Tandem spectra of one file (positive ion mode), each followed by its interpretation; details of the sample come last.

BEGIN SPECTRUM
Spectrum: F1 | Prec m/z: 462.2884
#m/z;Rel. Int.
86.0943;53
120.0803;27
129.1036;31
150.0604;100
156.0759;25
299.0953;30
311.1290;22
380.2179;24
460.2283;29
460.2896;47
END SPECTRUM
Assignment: Low-mass fragments fit 156.0759 C6H10N3O2+, 120.0803 C8H10N+. Often a marker: 120.0803 (phenylalanine immonium); isomers are possible. No confident formula. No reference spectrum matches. Retention 3.7 min.

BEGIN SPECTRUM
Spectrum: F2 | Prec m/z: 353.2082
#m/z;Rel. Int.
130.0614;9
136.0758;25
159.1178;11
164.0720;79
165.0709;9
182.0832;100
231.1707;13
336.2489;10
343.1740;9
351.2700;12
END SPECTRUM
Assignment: Ion formula probably C18H29N2O5+. Retention 3.9 min.
Chance of each structure for C18H28N2O5 [M+H]+: CC(C)(C)OC(=O)NC(C=CC(=O)OC1CCC1)CC1CCNC1=O (0.21); other (0.79)
Annotated peaks: 136.0758 = C8H10NO+; 182.0832 = C12H10N2+•; 231.1707 = C11H23N2O3+

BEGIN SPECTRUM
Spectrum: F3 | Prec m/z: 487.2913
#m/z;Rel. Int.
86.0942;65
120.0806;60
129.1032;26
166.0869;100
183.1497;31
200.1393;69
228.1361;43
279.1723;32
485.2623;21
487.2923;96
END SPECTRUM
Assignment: Low-mass fragments fit 166.0869 C9H12NO2+, 120.0806 C8H10N+. Often a marker: 120.0806 (phenylalanine immonium); isomers are possible. No confident formula. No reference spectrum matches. Retention 3.4 min.

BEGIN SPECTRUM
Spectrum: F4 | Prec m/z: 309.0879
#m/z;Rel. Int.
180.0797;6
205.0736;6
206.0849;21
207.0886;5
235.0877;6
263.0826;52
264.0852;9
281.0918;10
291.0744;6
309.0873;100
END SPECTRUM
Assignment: Likely Flazin, O=C(O)c1cc2c([nH]c3ccccc32)c(-c2ccc(CO)o2)n1 (C17H12N2O4, [M+H]+). Likely class: Harmala alkaloids. Retention 3.9 min.
Chance of each structure for C17H12N2O4 [M+H]+: Flazin, O=C(O)c1cc2c([nH]c3ccccc32)c(-c2ccc(CO)o2)n1 (0.79); other (0.21)
Annotated peaks: 180.0797 = C13H10N+; 263.0826 = C16H11N2O2+ (CH2O2 lost); 281.0918 = C16H13N2O3+ (CO lost); 291.0744 = C17H11N2O3+ (H2O lost); 309.0873 = C17H13N2O4+ precursor

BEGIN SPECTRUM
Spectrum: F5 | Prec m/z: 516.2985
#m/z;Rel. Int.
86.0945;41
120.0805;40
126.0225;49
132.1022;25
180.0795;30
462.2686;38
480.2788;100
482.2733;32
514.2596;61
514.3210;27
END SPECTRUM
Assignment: Likely formula C26H45NO7S ([M+H]+, ion C26H46NO7S+). This scan alone may not settle the call. Retention 4.0 min.
Chance of each structure for C26H45NO7S [M+H]+: taurohyocholic acid, CC(CCC(=O)NCCS(=O)(=O)O)C1CCC2C3C(O)C(O)C4CC(O)CCC4(C)C3CCC12C (0.09); CC(CCC(=O)NCCS(=O)(=O)O)C1CCC2C3(O)CCC4CC(O)CCC4(C)C3CC(O)C12C (0.05); other (0.86)
Annotated peaks: 120.0805 = C8H10N+; 126.0225 = C2H8NO3S+; 132.1022 = C6H14NO2+; 180.0795 = C13H10N+; 462.2686 = C26H40NO4S+ (3 H2O lost); 480.2788 = C26H42NO5S+ (2 H2O lost)

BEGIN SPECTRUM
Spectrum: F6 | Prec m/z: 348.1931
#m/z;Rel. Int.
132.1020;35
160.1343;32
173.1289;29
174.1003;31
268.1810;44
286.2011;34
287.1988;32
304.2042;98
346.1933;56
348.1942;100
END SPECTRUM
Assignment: Low-mass fragments fit 132.1020 C6H14NO2+. No confident formula. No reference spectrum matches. Retention 3.3 min.

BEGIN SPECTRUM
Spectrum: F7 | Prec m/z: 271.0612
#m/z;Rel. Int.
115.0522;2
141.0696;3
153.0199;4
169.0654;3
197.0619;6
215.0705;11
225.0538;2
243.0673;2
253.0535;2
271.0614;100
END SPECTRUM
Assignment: Ion formula C15H11O5+; adduct and structure open. Retention 3.3 min.

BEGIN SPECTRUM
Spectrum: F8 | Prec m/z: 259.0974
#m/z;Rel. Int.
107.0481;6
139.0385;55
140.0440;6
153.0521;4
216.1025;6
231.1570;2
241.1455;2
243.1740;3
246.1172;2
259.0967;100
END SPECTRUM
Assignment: Ion formula C15H15O4+; adduct and structure open. This scan alone may not settle the call. Retention 3.5 min.
Annotated peaks: 107.0481 = C7H7O+; 139.0385 = C7H7O3+; 259.0967 = C15H15O4+ precursor

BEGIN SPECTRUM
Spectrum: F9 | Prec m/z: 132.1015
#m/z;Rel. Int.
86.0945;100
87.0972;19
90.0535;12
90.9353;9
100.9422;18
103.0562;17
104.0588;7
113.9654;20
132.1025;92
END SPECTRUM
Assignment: Ion formula C6H14NO2+; adduct and structure open. This scan alone may not settle the call. Retention 3.5 min.

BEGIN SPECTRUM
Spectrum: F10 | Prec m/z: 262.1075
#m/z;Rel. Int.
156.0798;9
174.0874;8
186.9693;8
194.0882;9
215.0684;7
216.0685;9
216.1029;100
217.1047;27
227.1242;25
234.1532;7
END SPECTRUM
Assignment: Ion formula probably C14H16NO4+. Retention 3.6 min.

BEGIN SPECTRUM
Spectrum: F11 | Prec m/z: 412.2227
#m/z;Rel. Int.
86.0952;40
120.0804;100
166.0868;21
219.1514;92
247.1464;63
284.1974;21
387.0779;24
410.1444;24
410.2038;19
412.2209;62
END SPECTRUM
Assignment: Ion formula probably C23H30N3O4+. Retention 3.4 min.

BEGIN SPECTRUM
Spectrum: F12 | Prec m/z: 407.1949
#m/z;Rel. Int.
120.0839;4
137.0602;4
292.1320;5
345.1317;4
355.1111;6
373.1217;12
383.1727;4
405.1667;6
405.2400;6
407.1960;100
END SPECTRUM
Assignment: Ion formula probably C22H28N2NaO4+. Another ion of the same compound would help confirm this. Retention 3.5 min.

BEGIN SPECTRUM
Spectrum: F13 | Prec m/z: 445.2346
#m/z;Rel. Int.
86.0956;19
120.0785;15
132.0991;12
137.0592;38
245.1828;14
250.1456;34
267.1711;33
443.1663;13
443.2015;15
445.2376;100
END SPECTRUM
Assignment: Low-mass fragments fit 86.0956 C5H12N+. Often a marker: 86.0956 (leucine or isoleucine immonium); isomers are possible. No confident formula. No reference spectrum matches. Retention 3.4 min.

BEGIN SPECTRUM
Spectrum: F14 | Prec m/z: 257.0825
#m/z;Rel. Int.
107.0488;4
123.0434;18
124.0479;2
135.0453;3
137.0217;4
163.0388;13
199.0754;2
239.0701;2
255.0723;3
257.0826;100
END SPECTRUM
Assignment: Losses from the precursor: H2O to 239.0701. Ranked ion formulas (unconfirmed): C15H13O4+ 0.86. The first would be C15H12O4 as [M+H]+. Assuming C15H13O4+: fragments: 239.0701 C15H11O3+, 199.0754 C13H11O2+, 163.0388 C9H7O3+, 123.0434 C7H7O2+, 107.0488 C7H7O+. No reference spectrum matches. Retention 3.7 min.

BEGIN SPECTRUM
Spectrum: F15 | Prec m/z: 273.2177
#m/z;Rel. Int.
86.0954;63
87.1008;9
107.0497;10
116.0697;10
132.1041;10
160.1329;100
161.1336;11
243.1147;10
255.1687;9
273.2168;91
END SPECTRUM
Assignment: Ion formula probably C14H29N2O3+. Likely class: Carboxylic acids and derivatives. Retention 3.5 min.
Annotated peaks: 86.0954 = C5H12N+; 107.0497 = C7H7O+; 116.0697 = C5H10NO2+; 160.1329 = C8H18NO2+; 273.2168 = C14H29N2O3+ precursor

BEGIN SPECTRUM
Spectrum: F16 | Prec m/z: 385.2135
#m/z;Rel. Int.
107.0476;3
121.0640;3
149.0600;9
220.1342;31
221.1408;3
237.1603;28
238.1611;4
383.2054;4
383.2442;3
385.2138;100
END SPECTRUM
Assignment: Ion formula probably C22H29N2O4+. This scan alone may not settle the call. Retention 3.4 min.

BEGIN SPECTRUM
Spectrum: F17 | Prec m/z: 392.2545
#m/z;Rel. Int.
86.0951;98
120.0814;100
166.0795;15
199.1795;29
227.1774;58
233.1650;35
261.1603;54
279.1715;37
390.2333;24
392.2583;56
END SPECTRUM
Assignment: Low-mass fragments fit 120.0814 C8H10N+. Often a marker: 120.0814 (phenylalanine immonium); isomers are possible. No confident formula. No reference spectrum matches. Retention 3.3 min.

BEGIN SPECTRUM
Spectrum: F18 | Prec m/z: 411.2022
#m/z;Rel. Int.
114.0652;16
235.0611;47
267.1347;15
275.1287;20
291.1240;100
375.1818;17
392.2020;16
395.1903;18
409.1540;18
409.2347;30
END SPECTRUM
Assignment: Ion formula probably C21H31O8+. This scan alone may not settle the call. Retention 3.8 min.

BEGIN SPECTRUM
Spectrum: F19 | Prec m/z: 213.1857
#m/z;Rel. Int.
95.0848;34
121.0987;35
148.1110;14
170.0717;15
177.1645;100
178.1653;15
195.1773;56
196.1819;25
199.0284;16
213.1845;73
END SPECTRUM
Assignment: Likely formula C13H24O2 ([M+H]+, ion C13H25O2+). Retention 3.8 min.

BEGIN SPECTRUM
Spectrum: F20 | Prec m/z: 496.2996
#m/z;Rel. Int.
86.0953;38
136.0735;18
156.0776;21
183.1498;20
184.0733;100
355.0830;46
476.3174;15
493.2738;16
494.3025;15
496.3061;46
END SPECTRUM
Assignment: No confident formula. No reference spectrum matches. Retention 3.9 min.

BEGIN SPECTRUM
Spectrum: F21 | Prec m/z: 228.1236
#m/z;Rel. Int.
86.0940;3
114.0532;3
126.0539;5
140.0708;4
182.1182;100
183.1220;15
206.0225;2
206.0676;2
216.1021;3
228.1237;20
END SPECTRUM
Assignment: Ion formula probably C11H18NO4+. This scan alone may not settle the call. Retention 3.3 min.
Annotated peaks: 126.0539 = C6H8NO2+; 182.1182 = C10H16NO2+ (CH2O2 lost); 228.1237 = C11H18NO4+ precursor

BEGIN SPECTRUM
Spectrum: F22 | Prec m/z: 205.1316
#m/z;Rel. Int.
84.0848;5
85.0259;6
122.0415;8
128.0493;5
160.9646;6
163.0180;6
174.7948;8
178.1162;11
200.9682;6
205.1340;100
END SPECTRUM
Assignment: No confident formula. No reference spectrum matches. Retention 3.5 min.

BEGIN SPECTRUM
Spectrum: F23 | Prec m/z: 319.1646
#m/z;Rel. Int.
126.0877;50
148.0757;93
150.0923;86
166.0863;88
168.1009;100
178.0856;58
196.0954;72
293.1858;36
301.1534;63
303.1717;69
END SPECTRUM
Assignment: Ion formula probably C17H23N2O4+. This scan alone may not settle the call. Retention 3.8 min.

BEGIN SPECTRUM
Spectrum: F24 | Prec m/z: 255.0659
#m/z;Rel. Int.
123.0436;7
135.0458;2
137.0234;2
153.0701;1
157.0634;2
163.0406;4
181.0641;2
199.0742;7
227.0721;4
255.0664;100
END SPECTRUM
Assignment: Ion formula probably C15H11O4+. This scan alone may not settle the call. Retention 3.7 min.
Chance of each structure for C15H10O4 [M+H]+: Chrysophanic acid, Cc1cc(O)c2c(c1)C(=O)c1cccc(O)c1C2=O (0.19); 7-hydroxy-2-prop-1-en-2-ylbenzo[f][1]benzofuran-4,9-dione, C=C(C)c1cc2c(o1)C(=O)c1cc(O)ccc1C2=O (0.03); Daidzein, O=c1c(-c2ccc(O)cc2)coc2cc(O)ccc12 (0.03); other (0.75)
Annotated peaks: 123.0436 = C7H7O2+; 137.0234 = C7H5O3+; 153.0701 = C12H9+; 181.0641 = C13H9O+ (C2H2O3 lost); 199.0742 = C13H11O2+ (C2O2 lost); 255.0664 = C15H11O4+ precursor

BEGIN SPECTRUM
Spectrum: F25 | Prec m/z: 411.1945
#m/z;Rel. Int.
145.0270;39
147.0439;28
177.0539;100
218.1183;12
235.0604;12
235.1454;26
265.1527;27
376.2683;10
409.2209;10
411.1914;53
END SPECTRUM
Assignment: [M+H]+ of C23H26N2O5; best candidate, uncertain: COc1cc(C=CC(=O)NCCCCNC(=O)C=Cc2ccc(O)cc2)ccc1O. This scan alone may not settle the call. Retention 3.9 min.
Chance of each structure for C23H26N2O5 [M+H]+: COc1cc(C=CC(=O)NCCCCNC(=O)C=Cc2ccc(O)cc2)ccc1O (0.67); Coumaroyl feruloylputrescine, COc1cc(C=CC(=O)N(CCCCN)C(=O)C=Cc2ccc(O)cc2)ccc1O (0.07); other (0.26)
Annotated peaks: 147.0439 = C9H7O2+; 177.0539 = C10H9O3+; 218.1183 = C13H16NO2+; 235.0604 = C12H11O5+; 411.1914 = C23H27N2O5+ precursor

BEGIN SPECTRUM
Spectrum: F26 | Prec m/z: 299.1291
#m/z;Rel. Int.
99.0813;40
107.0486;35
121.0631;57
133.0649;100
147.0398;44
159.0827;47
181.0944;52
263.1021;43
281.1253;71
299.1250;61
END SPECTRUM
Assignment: [M+H]+ of C18H18O4; best candidate, uncertain: Enterolactone, O=C1OCC(Cc2cccc(O)c2)C1Cc1cccc(O)c1. Retention 3.7 min.

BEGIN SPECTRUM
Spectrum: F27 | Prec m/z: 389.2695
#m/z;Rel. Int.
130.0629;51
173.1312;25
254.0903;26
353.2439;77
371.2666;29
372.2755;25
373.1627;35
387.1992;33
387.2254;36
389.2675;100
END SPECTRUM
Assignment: Ion formula probably C24H37O4+. Much of the strong signal is not assigned to this ion. Retention 3.8 min.

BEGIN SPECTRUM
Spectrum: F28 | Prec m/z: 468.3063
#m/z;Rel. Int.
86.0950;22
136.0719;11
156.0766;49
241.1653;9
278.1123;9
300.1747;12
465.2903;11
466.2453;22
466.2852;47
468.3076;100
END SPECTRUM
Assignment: Ion formula probably C24H42N3O6+. This scan alone may not settle the call. Retention 3.8 min.

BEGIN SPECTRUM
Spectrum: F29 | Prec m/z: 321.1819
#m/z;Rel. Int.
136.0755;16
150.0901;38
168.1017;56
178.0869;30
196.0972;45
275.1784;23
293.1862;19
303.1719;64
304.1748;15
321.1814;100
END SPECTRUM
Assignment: Likely formula C17H24N2O4 ([M+H]+, ion C17H25N2O4+). This scan alone may not settle the call. Retention 3.8 min.
Annotated peaks: 136.0755 = C8H10NO+; 150.0901 = C9H12NO+; 168.1017 = C9H14NO2+; 178.0869 = C10H12NO2+; 196.0972 = C10H14NO3+; 293.1862 = C16H25N2O3+ (CO lost); 321.1814 = C17H25N2O4+ precursor

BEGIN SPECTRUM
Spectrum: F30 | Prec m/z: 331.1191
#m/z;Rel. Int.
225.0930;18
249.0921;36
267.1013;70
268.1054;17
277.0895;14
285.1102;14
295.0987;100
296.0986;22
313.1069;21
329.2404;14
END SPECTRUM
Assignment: Ion formula probably C18H19O6+. Retention 3.4 min.

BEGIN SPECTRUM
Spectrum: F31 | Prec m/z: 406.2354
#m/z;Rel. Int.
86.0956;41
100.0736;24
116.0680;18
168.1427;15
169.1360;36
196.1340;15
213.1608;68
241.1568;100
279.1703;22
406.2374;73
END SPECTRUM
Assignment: Low-mass fragments fit 86.0956 C5H12N+. Often a marker: 86.0956 (leucine or isoleucine immonium); isomers are possible. No confident formula. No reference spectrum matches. Retention 3.6 min.

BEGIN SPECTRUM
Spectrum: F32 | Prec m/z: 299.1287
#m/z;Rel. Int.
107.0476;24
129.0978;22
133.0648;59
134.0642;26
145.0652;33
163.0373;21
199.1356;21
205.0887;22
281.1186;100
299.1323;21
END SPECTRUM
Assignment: Ion formula C18H19O4+; adduct and structure open. Much of the strong signal is not assigned to this ion. Retention 3.2 min.

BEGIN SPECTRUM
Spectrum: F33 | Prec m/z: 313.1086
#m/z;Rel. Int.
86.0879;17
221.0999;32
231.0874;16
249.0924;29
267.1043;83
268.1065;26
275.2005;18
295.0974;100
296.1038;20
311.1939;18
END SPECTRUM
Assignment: Losses from the precursor: H2O to 295.0974, CH2O2 + H2O to 249.0924. No confident formula. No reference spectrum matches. Retention 3.4 min.

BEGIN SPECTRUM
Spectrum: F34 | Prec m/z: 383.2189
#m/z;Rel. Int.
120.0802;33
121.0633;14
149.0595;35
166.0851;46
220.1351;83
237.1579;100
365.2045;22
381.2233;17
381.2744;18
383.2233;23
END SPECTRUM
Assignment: Low-mass fragments fit 120.0802 C8H10N+. Often a marker: 120.0802 (phenylalanine immonium); isomers are possible. No confident formula. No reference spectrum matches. Retention 3.5 min.

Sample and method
Organism or sample type: Mus musculus
Mass spectrometer: maXis
Preparation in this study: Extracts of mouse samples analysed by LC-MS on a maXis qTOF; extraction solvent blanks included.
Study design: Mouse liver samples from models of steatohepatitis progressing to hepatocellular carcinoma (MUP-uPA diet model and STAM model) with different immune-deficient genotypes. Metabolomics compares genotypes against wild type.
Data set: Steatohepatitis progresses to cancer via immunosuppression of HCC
Tags: HCC, NAFLD, NASH
